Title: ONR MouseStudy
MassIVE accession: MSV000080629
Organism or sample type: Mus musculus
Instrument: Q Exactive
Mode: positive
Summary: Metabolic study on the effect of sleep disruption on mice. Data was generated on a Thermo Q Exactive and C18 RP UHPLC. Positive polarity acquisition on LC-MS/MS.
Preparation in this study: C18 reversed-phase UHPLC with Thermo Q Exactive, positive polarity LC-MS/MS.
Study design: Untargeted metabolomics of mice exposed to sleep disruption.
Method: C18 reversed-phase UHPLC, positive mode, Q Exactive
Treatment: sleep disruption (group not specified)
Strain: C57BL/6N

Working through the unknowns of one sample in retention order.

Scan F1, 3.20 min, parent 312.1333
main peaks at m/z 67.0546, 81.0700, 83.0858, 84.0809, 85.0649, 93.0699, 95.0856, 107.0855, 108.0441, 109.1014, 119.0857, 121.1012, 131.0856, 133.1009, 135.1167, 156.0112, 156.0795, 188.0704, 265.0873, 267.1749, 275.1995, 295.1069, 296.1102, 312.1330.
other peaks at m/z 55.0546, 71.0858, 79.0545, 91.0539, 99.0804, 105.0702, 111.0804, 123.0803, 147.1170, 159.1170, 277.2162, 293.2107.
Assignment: Tentative composition C17H18N3O3+. Confidence 0.89.
Fragment ions: 55.0546 = C4H7+; 67.0546 = C5H7+; 71.0858 = C5H11+; 79.0545 = C6H7+; 81.0700 = C6H9+; 83.0858 = C6H11+; 84.0809 = C5H10N+; 85.0649 = C5H9O+; 91.0539 = C7H7+; 93.0699 = C7H9+; 95.0856 = C7H11+; 99.0804 = C6H11O+; 105.0702 = C8H9+; 107.0855 = C8H11+; 108.0441 = C6H6NO+; 109.1014 = C8H13+; 111.0804 = C7H11O+; 119.0857 = C9H11+; 123.0803 = C8H11O+; 131.0856 = C10H11+; 147.1170 = C11H15+; 159.1170 = C12H15+; 188.0704 = C11H10NO2+; 295.1069 = C17H15N2O3+; 312.1330 = C17H18N3O3+ precursor

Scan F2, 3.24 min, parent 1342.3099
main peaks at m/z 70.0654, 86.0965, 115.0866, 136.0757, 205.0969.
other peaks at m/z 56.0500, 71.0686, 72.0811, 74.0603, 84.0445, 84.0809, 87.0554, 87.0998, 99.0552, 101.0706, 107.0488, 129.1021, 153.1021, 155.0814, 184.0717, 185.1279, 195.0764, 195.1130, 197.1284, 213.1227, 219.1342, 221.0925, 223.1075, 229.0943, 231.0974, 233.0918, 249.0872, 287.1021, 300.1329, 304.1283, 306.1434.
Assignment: By mass alone: 115.0866 C5H11N2O+, 99.0552 C4H7N2O+, 87.0554 C3H7N2O+, 86.0965 C5H12N+, 84.0809 C5H10N+, 84.0445 C4H6NO+, 74.0603 C3H8NO+, 72.0811 C4H10N+, 70.0654 C4H8N+. Possible markers: 70.0654 (proline immonium). Formula: undetermined. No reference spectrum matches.

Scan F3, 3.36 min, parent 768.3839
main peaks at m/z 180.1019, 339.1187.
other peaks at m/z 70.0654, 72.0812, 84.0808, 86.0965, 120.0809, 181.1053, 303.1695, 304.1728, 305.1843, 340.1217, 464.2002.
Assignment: By mass alone: 86.0965 C5H12N+, 70.0654 C4H8N+. Formula: undetermined. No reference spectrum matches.
